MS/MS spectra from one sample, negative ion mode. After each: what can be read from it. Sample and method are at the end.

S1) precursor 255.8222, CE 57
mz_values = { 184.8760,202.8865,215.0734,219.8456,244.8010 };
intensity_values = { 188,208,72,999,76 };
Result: Reads as inorganic or metal-containing ion. (p = 0.65). It comes off at 1.3 min.

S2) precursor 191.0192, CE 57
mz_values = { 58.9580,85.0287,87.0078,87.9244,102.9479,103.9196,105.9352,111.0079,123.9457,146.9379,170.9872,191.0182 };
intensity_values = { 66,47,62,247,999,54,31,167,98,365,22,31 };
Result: Ion formula C6H7O7-; adduct and structure open. A better scan would help confirm this. Some main peaks are unassigned, so the spectrum may be mixed. The spectrum may be mixed. It comes off at 1.3 min.

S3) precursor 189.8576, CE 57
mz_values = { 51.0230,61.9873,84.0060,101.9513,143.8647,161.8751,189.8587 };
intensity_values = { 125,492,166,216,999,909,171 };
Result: Reads as inorganic or metal-containing ion. (p = 0.80). It comes off at 1.3 min.

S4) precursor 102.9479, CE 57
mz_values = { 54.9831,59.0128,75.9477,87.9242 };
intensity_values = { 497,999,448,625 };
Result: Reads as inorganic or metal-containing ion. (p = 0.65) The spectrum may be mixed. It comes off at 1.3 min.

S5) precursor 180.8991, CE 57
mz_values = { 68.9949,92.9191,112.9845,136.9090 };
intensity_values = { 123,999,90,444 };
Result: Reads as inorganic or metal-containing ion. A better scan would help confirm this. (p = 0.78). It comes off at 1.3 min.

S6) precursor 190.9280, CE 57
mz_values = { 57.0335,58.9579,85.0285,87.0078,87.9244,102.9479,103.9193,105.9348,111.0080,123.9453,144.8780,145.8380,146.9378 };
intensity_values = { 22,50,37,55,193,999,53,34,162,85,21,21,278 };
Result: Reads as inorganic or metal-containing ion. (p = 0.80). It comes off at 1.3 min.

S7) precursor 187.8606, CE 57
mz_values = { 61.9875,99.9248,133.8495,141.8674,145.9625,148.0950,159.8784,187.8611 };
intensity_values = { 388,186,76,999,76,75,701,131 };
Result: Reads as inorganic or metal-containing ion. (p = 0.80). It comes off at 1.4 min.

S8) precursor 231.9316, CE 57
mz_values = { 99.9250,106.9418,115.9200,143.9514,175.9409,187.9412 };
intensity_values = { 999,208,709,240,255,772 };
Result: Reads as inorganic or metal-containing ion. (p = 0.80). It comes off at 1.4 min.

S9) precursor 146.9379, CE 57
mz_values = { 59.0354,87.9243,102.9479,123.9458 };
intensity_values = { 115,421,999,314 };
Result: Probably not a sample metabolite as such: iron adduct ion, FeC2H3O4-. (p = 0.96). It comes off at 1.4 min.

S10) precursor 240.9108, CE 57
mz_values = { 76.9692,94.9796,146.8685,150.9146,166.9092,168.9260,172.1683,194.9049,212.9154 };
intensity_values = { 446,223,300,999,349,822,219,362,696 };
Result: Reads as inorganic or metal-containing ion. (p = 0.80). It comes off at 1.4 min.

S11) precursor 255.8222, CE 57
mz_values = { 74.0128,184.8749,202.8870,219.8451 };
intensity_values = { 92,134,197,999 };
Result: Reads as inorganic or metal-containing ion. (p = 0.65). It comes off at 1.4 min.

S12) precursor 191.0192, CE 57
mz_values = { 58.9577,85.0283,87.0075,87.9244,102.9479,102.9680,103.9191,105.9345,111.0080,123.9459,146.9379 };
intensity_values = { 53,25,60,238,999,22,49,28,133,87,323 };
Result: Ion formula C6H7O7-; adduct and structure open. A better scan would help confirm this. Some main peaks are unassigned, so the spectrum may be mixed. The spectrum may be mixed. It comes off at 1.4 min.

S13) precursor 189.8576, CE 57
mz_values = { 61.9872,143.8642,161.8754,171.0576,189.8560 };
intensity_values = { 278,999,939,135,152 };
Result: Reads as inorganic or metal-containing ion. A better scan would help confirm this. (p = 0.76). It comes off at 1.4 min.

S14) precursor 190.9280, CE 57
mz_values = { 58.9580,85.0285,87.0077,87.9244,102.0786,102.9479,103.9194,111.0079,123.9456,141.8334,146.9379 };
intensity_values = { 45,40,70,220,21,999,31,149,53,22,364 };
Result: Reads as inorganic or metal-containing ion. (p = 0.80). It comes off at 1.4 min.

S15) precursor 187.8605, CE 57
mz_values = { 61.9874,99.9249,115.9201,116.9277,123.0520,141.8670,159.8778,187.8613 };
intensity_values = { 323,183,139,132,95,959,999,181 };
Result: Reads as inorganic or metal-containing ion. (p = 0.80). It comes off at 1.4 min.

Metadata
Instrument: Thermo Q Exactive HF hybrid Orbitrap
Run type: blank
Study: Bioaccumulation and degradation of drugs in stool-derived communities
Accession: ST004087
